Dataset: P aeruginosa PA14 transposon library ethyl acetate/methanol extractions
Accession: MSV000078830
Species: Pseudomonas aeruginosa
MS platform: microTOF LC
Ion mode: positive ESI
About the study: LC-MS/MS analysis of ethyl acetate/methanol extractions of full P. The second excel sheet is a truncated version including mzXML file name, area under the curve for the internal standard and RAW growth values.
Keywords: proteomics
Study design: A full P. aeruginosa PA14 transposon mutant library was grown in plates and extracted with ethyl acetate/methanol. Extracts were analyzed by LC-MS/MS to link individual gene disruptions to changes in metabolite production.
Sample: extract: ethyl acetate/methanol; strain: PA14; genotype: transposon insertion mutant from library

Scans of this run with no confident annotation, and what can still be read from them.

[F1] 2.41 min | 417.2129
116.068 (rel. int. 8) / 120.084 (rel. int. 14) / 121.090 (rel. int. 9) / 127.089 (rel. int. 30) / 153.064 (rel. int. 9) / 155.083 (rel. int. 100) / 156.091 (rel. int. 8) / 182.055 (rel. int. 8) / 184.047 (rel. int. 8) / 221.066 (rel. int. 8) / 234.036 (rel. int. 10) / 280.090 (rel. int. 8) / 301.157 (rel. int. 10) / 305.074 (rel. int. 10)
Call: The ion is C21H29N4O5+. This scan alone may not settle the call. Some main peaks are unassigned, so the spectrum may be mixed.

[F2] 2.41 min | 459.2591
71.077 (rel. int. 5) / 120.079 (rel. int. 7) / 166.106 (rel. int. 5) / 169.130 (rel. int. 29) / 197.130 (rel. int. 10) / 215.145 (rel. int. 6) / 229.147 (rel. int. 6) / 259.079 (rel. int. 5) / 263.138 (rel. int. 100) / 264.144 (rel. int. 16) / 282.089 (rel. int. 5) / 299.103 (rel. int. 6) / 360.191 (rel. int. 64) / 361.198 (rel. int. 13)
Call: Tentative composition C24H35N4O5+.
Annotated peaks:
- m/z 360.191 C19H26N3O4+
- m/z 299.103 C16H15N2O4+
- m/z 259.079 C12H11N4O3+
- m/z 229.147 C13H17N4+
- m/z 215.145 C15H19O+
- m/z 120.079 C8H10N+
Structure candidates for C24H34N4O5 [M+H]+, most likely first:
- CC(C)C(N)C(=O)N1CCCC1C(=O)N1CCCC1C(=O)NC(Cc1ccccc1)C(=O)O (in silico) (0.09)
- CC(C)C(N)C(=O)N1CCCC1C(=O)NC(Cc1ccccc1)C(=O)N1CCCC1C(=O)O (in silico) (0.03)
- not listed (0.88)

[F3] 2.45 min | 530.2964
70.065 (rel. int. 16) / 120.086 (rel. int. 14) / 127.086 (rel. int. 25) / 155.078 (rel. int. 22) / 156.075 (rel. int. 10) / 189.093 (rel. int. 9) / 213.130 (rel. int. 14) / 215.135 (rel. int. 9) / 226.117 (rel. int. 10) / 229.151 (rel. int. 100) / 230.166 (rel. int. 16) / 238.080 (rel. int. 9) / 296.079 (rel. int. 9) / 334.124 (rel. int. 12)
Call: [M+H]+ of C27H39N5O6; a weak lead is CCC(C)C(NC(=O)C1CCCN1C(=O)CNC(=O)C1CCCN1C(=O)C(N)Cc1ccccc1)C(=O)O or something close to it. Class: Polypeptides. This scan alone may not settle the call.
Annotated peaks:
- m/z 230.166 C14H20N3+
- m/z 226.117 C10H16N3O3+
- m/z 156.075 C6H10N3O2+
- m/z 127.086 C6H11N2O+
- m/z 70.065 C4H8N+
Structure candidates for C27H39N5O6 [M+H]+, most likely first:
- CCC(C)C(NC(=O)C1CCCN1C(=O)CNC(=O)C1CCCN1C(=O)C(N)Cc1ccccc1)C(=O)O (0.29)
- CC(C)CC(NC(=O)C1CCCN1C(=O)CNC(=O)C1CCCN1C(=O)C(N)Cc1ccccc1)C(=O)O (in silico) (0.07)
- CCC(C)C(NC(=O)C1CCCN1C(=O)C(Cc1ccccc1)NC(=O)C1CCCN1C(=O)CN)C(=O)O (0.03)
- not listed (0.61)

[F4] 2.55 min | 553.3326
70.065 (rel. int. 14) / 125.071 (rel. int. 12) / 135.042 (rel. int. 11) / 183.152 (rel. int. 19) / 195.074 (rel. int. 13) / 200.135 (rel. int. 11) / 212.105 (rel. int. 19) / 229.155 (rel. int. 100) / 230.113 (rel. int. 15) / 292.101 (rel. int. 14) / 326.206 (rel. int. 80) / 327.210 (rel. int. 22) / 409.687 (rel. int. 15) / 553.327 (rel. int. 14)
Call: [M+H]+ of C26H44N6O7; a weak lead is CCC(C)C(NC(=O)C(N)CC(N)=O)C(=O)N1CCCC1C(=O)N1CCCC1C(=O)NC(CC(C)C)C(=O)O or something close to it. Class: Polypeptides. This scan alone may not settle the call.
Annotated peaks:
- m/z 230.113 C9H16N3O4+
- m/z 229.155 C11H21N2O3+
- m/z 125.071 C6H9N2O+
- m/z 70.065 C4H8N+
Structure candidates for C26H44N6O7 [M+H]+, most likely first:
- CCC(C)C(NC(=O)C(N)CC(N)=O)C(=O)N1CCCC1C(=O)N1CCCC1C(=O)NC(CC(C)C)C(=O)O (0.28)
- CCC(C)C(NC(=O)C1CCCN1C(=O)C1CCCN1C(=O)C(NC(=O)C(N)CC(N)=O)C(C)CC)C(=O)O (in silico) (0.08)
- not listed (0.64)

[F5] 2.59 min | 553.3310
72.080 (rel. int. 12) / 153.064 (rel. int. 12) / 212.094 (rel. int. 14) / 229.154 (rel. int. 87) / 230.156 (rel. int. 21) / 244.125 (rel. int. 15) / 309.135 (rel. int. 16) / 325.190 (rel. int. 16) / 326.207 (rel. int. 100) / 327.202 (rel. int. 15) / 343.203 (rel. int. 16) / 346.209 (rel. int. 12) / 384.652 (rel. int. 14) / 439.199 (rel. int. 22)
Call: [M+H]+ of C26H44N6O7; a weak lead is CCC(C)C(NC(=O)C(N)CC(N)=O)C(=O)N1CCCC1C(=O)N1CCCC1C(=O)NC(CC(C)C)C(=O)O or something close to it. Class: Polypeptides. This scan alone may not settle the call.
Annotated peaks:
- m/z 439.199 C18H27N6O7+
- m/z 325.190 C15H25N4O4+
- m/z 309.135 C16H21O6+
- m/z 244.125 C5H18N5O6+
- m/z 229.154 C11H21N2O3+
- m/z 212.094 C11H10N5+
- m/z 72.080 C4H10N+
Structure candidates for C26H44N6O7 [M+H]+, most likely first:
- CCC(C)C(NC(=O)C(N)CC(N)=O)C(=O)N1CCCC1C(=O)N1CCCC1C(=O)NC(CC(C)C)C(=O)O (0.28)
- CCC(C)C(NC(=O)C1CCCN1C(=O)C1CCCN1C(=O)C(NC(=O)C(N)CC(N)=O)C(C)CC)C(=O)O (in silico) (0.08)
- not listed (0.64)

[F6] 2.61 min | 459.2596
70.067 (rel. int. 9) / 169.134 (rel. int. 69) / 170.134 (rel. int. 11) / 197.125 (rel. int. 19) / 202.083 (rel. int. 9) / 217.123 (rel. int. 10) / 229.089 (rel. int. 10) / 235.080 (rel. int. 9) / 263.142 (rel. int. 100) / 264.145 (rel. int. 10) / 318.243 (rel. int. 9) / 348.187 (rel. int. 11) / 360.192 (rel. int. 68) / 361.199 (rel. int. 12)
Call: Tentative composition C24H35N4O5+.
Annotated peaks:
- m/z 360.192 C19H26N3O4+
- m/z 318.243 C20H32NO2+
- m/z 235.080 C10H11N4O3+
- m/z 217.123 C14H17O2+
- m/z 202.083 C7H12N3O4+
- m/z 197.125 C5H17N4O4+
- m/z 169.134 C9H17N2O+
- m/z 70.067 C4H8N+
Structure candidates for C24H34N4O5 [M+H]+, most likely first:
- CC(C)C(N)C(=O)N1CCCC1C(=O)N1CCCC1C(=O)NC(Cc1ccccc1)C(=O)O (in silico) (0.11)
- CC(C)C(NC(=O)C1CCCN1)C(=O)N1CCCC1C(=O)NC(Cc1ccccc1)C(=O)O (in silico) (0.03)
- not listed (0.86)

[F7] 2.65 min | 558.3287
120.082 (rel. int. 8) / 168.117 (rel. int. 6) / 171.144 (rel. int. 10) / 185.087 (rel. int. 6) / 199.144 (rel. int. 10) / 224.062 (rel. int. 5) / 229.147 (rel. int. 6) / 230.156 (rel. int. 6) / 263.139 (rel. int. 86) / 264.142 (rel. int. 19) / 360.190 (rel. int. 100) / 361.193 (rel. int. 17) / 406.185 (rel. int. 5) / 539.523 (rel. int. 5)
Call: Tentative composition C29H44N5O6+.
Annotated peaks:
- m/z 263.139 C14H19N2O3+
- m/z 230.156 C15H20NO+
- m/z 229.147 C13H17N4+
- m/z 199.144 C10H19N2O2+
- m/z 120.082 C8H10N+

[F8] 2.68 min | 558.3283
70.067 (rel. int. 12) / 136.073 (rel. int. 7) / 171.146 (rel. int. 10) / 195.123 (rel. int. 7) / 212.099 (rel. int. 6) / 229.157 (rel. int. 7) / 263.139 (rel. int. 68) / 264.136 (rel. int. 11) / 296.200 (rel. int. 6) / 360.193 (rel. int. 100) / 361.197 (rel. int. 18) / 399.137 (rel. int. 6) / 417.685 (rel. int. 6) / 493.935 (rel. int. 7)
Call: [M+H]+ of C29H43N5O6; probably CC(C)C(N)C(=O)NC(C(=O)N1CCCC1C(=O)N1CCCC1C(=O)NC(Cc1ccccc1)C(=O)O)C(C)C or a near isomer. Class: Polypeptides.
Annotated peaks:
- m/z 360.193 C19H26N3O4+
- m/z 263.139 C14H19N2O3+
Structure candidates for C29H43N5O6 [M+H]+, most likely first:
- CC(C)C(N)C(=O)NC(C(=O)N1CCCC1C(=O)N1CCCC1C(=O)NC(Cc1ccccc1)C(=O)O)C(C)C (0.74)
- not listed (0.26)

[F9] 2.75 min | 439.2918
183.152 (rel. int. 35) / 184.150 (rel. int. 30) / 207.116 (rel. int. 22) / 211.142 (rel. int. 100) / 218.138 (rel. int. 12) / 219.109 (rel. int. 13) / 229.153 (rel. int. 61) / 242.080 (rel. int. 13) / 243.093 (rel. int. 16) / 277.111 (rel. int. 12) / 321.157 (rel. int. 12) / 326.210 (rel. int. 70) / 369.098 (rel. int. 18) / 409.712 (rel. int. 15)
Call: Tentative composition C22H39N4O5+.
Annotated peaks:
- m/z 229.153 C11H21N2O3+
- m/z 219.109 C7H15N4O4+
- m/z 218.138 C10H20NO4+
- m/z 207.116 C16H15+
Structure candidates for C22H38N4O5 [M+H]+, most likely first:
- CC(C)CC(N)C(=O)N1CCCC1C(=O)N1CCCC1C(=O)NC(CC(C)C)C(=O)O (0.08)
- CCC(C)C(N)C(=O)N1CCCC1C(=O)N1CCCC1C(=O)NC(C(=O)O)C(C)CC (in silico) (0.04)
- CCC(C)C(NC(=O)C1CCCN1C(=O)C1CCCN1C(=O)C(N)CC(C)C)C(=O)O (in silico) (0.03)
- not listed (0.85)

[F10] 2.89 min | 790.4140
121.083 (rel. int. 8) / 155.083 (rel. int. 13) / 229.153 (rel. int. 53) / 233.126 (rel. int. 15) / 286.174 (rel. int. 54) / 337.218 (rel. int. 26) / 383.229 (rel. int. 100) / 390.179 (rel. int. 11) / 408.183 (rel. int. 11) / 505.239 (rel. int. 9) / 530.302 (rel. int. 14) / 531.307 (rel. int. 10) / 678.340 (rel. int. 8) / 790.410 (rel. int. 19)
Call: [M+H]+ of C41H55N7O9; a weak lead is CCC(C)C(NC(=O)C1CCCN1C(=O)CNC(=O)C1CCCN1C(=O)C(Cc1ccccc1)NC(=O)C1CCCN1C(=O)C(N)Cc1ccc(O)cc1)C(=O)O or something close to it.
Annotated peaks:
- m/z 790.410 C41H56N7O9+ (precursor)
- m/z 229.153 C11H21N2O3+
- m/z 155.083 C7H11N2O2+
Structure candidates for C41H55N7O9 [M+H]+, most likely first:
- CCC(C)C(NC(=O)C1CCCN1C(=O)CNC(=O)C1CCCN1C(=O)C(Cc1ccccc1)NC(=O)C1CCCN1C(=O)C(N)Cc1ccc(O)cc1)C(=O)O (0.65)
- not listed (0.35)

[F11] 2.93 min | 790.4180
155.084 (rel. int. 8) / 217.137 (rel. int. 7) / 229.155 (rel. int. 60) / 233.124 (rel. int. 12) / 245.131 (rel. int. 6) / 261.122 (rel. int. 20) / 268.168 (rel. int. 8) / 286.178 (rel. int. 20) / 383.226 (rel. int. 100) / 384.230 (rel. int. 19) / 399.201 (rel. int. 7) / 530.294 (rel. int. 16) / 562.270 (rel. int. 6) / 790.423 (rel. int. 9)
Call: [M+H]+ of C41H55N7O9; a weak lead is CCC(C)C(NC(=O)C1CCCN1C(=O)CNC(=O)C1CCCN1C(=O)C(Cc1ccccc1)NC(=O)C1CCCN1C(=O)C(N)Cc1ccc(O)cc1)C(=O)O or something close to it.
Annotated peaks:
- m/z 233.124 C8H17N4O4+
- m/z 229.155 C11H21N2O3+
- m/z 155.084 C12H11+
Structure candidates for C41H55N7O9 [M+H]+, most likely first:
- CCC(C)C(NC(=O)C1CCCN1C(=O)CNC(=O)C1CCCN1C(=O)C(Cc1ccccc1)NC(=O)C1CCCN1C(=O)C(N)Cc1ccc(O)cc1)C(=O)O (0.66)
- not listed (0.34)

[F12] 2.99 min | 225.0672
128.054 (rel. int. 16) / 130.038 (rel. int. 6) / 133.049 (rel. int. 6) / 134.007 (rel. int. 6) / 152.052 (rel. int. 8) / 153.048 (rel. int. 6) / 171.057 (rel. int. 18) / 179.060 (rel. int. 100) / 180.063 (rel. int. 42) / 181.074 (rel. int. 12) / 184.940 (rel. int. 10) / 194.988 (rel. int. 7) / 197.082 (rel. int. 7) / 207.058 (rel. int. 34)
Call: phenazine-1-carboxylic acid, O=C(O)c1cccc2nc3ccccc3nc12; C13H8N2O2, [M+H]+. No standard was run. Class: Diazanaphthalenes. This scan alone may not settle the call.
Annotated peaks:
- m/z 181.074 C12H9N2+
- m/z 179.060 C12H7N2+
- m/z 171.057 C10H7N2O+
Structure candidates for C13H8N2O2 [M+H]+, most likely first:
- phenazine-1-carboxylic acid, O=C(O)c1cccc2nc3ccccc3nc12 (0.92)
- not listed (0.08)

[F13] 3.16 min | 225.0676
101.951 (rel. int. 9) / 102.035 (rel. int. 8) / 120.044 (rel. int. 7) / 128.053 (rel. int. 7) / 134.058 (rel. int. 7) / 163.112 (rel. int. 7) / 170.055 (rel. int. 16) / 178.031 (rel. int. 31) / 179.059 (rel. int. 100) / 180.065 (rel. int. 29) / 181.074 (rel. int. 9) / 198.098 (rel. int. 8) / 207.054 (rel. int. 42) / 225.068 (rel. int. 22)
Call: Tentatively phenazine-1-carboxylic acid, O=C(O)c1cccc2nc3ccccc3nc12 (C13H8N2O2, [M+H]+). This scan alone may not settle the call.
Annotated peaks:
- m/z 225.068 C13H9N2O2+ (precursor)
- m/z 207.054 C13H7N2O+
- m/z 179.059 C12H7N2+
- m/z 120.044 C7H6NO+
- m/z 102.035 C7H4N+
Structure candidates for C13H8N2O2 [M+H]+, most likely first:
- phenazine-1-carboxylic acid, O=C(O)c1cccc2nc3ccccc3nc12 (0.66)
- not listed (0.34)

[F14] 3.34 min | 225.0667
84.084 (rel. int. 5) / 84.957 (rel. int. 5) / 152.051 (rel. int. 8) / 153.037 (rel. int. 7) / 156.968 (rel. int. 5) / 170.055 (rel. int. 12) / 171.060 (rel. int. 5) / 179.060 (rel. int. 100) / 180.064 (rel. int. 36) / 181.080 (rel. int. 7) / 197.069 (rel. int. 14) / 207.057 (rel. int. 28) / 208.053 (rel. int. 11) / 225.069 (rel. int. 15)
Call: Likely phenazine-1-carboxylic acid, O=C(O)c1cccc2nc3ccccc3nc12 (C13H8N2O2, [M+H]+). Class: Diazanaphthalenes. This scan alone may not settle the call.
Annotated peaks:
- m/z 207.057 C13H7N2O+
- m/z 197.069 C12H9N2O+
- m/z 179.060 C12H7N2+
- m/z 152.051 C11H6N+
Structure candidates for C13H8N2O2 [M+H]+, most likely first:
- phenazine-1-carboxylic acid, O=C(O)c1cccc2nc3ccccc3nc12 (0.89)
- not listed (0.11)

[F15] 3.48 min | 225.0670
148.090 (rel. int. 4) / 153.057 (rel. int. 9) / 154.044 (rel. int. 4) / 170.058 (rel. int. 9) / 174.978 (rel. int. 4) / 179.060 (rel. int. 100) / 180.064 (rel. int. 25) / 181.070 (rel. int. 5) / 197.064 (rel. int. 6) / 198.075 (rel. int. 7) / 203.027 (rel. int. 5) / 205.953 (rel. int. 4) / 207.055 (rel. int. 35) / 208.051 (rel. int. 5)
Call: Likely phenazine-1-carboxylic acid, O=C(O)c1cccc2nc3ccccc3nc12 (C13H8N2O2, [M+H]+). This scan alone may not settle the call.
Annotated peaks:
- m/z 207.055 C13H7N2O+
- m/z 179.060 C12H7N2+
- m/z 170.058 C11H8NO+
Structure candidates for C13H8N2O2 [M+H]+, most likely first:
- phenazine-1-carboxylic acid, O=C(O)c1cccc2nc3ccccc3nc12 (0.84)
- not listed (0.16)

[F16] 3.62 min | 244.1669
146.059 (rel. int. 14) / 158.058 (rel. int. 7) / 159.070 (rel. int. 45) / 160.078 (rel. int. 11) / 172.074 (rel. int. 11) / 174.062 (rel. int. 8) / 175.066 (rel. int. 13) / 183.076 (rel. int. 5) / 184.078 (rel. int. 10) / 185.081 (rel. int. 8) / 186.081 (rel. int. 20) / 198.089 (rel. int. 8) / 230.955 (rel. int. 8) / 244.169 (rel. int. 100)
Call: C16H22NO+; most likely C16H21NO as [M+H]+. No structure assigned.

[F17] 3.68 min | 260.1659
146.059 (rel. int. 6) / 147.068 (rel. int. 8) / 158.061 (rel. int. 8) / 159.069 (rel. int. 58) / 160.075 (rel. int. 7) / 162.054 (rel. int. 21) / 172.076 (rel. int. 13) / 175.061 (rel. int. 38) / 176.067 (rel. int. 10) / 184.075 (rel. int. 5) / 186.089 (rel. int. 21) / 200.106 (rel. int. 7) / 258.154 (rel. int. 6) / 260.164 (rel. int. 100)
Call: Reads as calcium adduct ion (CaC15H26N+).

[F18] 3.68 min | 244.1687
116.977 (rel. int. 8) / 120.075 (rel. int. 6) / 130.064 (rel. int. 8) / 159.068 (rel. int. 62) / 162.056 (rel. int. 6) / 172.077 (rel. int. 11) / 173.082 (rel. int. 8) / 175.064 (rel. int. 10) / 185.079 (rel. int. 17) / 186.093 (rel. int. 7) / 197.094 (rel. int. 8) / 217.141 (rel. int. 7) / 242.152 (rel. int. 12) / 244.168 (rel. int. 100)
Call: C16H22NO+; most likely C16H21NO as [M+H]+. No structure assigned.
Annotated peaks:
- m/z 244.168 C16H22NO+ (precursor)
- m/z 186.093 C12H12NO+
- m/z 172.077 C11H10NO+
- m/z 130.064 C9H8N+
Structure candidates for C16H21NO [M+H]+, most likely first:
- HHQ, CCCCCCCc1cc(=O)c2ccccc2[nH]1 (0.10)
- 2-(5-methylhexyl)-1H-quinolin-4-one, CC(C)CCCCc1cc(=O)c2ccccc2[nH]1 (0.04)
- not listed (0.86)

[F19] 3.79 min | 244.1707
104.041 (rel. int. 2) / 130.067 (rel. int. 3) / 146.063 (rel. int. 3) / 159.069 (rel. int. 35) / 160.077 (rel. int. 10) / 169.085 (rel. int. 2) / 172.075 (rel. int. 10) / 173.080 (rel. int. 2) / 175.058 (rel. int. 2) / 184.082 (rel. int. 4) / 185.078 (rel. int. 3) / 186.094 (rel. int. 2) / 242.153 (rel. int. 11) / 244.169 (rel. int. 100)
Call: C16H22NO+; most likely C16H21NO as [M+H]+. No structure assigned. This scan alone may not settle the call.
Annotated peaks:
- m/z 244.169 C16H22NO+ (precursor)
- m/z 172.075 C11H10NO+
- m/z 160.077 C10H10NO+
- m/z 130.067 C9H8N+

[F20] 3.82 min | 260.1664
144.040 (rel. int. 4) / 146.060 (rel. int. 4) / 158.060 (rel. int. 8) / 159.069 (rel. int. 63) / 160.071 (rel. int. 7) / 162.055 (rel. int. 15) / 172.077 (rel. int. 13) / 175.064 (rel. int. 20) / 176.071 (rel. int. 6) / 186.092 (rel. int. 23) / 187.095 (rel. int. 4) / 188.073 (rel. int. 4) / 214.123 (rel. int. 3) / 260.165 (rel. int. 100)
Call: Reads as calcium adduct ion (CaC15H26N+).

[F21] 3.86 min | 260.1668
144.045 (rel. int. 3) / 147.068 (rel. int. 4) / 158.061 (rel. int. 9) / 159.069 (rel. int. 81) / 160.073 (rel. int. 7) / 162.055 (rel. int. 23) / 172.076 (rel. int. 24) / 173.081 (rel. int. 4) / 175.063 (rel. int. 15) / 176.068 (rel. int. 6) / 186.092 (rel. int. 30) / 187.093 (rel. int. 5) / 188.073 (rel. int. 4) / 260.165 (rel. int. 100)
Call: Reads as calcium adduct ion (CaC15H26N+).

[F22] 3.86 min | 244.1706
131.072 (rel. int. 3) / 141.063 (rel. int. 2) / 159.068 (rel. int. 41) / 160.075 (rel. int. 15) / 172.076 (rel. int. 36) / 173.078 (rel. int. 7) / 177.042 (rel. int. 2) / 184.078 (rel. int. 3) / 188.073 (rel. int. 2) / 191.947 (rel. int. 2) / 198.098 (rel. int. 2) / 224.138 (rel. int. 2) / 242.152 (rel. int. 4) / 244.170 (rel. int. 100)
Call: C16H22NO+; most likely C16H21NO as [M+H]+. No structure assigned. This scan alone may not settle the call.
Annotated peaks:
- m/z 244.170 C16H22NO+ (precursor)
- m/z 172.076 C11H10NO+
- m/z 160.075 C10H10NO+
Structure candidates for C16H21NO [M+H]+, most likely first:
- HHQ, CCCCCCCc1cc(=O)c2ccccc2[nH]1 (0.13)
- 2-(5-methylhexyl)-1H-quinolin-4-one, CC(C)CCCCc1cc(=O)c2ccccc2[nH]1 (0.05)
- 2-hexyl-3-methyl-1H-quinolin-4-one, CCCCCCc1[nH]c2ccccc2c(=O)c1C (in silico) (0.03)
- not listed (0.79)

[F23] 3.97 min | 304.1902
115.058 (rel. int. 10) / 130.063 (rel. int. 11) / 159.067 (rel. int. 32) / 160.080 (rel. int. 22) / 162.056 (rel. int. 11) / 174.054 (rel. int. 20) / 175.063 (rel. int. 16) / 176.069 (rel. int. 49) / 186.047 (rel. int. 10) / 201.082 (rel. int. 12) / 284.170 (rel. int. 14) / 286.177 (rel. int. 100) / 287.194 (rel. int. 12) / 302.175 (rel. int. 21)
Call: Tentative composition C18H26NO3+.
Annotated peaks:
- m/z 286.177 C18H24NO2+
- m/z 176.069 C10H10NO2+
- m/z 174.054 C10H8NO2+
- m/z 162.056 C9H8NO2+

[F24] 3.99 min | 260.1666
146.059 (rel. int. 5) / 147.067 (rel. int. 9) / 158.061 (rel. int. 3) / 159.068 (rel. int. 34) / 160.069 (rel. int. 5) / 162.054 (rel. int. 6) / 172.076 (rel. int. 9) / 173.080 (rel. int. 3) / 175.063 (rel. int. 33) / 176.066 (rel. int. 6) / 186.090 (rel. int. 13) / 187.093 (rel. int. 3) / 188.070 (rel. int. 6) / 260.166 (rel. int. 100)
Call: Reads as calcium adduct ion (CaC15H26N+).

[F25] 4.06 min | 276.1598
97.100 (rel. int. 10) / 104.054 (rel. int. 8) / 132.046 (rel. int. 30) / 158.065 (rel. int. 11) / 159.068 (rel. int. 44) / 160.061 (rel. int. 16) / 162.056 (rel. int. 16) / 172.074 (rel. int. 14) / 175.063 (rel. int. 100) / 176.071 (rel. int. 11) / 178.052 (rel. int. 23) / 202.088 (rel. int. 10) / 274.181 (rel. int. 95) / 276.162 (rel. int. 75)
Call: Reads as calcium adduct ion (CaC13H27NONa+).

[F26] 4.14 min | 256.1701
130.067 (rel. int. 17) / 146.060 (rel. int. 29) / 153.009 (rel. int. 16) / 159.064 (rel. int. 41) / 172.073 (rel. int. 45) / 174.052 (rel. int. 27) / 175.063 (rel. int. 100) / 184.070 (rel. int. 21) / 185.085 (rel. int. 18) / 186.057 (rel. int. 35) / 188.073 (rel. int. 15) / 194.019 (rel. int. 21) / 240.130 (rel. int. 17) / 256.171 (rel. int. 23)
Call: Tentative composition C17H22NO+. This scan alone may not settle the call. Some main peaks are unassigned, so the spectrum may be mixed.

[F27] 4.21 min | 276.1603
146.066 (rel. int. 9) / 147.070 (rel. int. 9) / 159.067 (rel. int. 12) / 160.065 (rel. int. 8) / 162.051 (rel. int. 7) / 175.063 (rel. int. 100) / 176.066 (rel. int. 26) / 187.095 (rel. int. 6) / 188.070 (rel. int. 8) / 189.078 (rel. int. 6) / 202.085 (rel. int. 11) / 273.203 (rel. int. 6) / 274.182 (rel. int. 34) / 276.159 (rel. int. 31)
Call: C16H22NO3+; most likely C16H21NO3 as [M+H]+. No structure assigned. Class: Quinolines and derivatives.
Annotated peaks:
- m/z 276.159 C16H22NO3+ (precursor)
- m/z 202.085 C12H12NO2+
- m/z 188.070 C11H10NO2+
Structure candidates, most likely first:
- 2-heptyl-1,3-dihydroxyquinolin-4-one, CCCCCCCc1c(O)c(=O)c2ccccc2n1O as [M+H]+ (0.14)
- 1-hydroxy-2-(7-hydroxyheptyl)quinolin-1-ium-4-ol, OCCCCCCCc1cc(O)c2ccccc2[n+]1O as [M+H]+ (0.11)
- 3-hydroxy-2-(7-hydroxyheptyl)-1H-quinolin-4-one, OCCCCCCCc1nc2ccccc2c(O)c1O as [M+H]+ (in silico) (0.11)
- not listed (0.64)

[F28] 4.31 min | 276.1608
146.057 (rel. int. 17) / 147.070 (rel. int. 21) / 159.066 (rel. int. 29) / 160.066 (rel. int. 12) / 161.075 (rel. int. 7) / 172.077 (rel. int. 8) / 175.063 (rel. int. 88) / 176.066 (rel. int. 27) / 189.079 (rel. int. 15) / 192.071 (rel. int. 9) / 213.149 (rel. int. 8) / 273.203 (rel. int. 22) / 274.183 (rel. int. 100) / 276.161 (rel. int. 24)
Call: The ion is C16H22NO3+. This scan alone may not settle the call.

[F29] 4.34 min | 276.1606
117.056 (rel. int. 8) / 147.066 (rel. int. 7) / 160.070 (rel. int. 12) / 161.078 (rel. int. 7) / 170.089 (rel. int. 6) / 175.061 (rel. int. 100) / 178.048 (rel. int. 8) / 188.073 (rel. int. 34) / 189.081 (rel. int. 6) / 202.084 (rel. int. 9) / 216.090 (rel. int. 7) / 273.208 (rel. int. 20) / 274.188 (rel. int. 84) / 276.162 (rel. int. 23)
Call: C16H22NO3+; most likely C16H21NO3 as [M+H]+. No structure assigned.
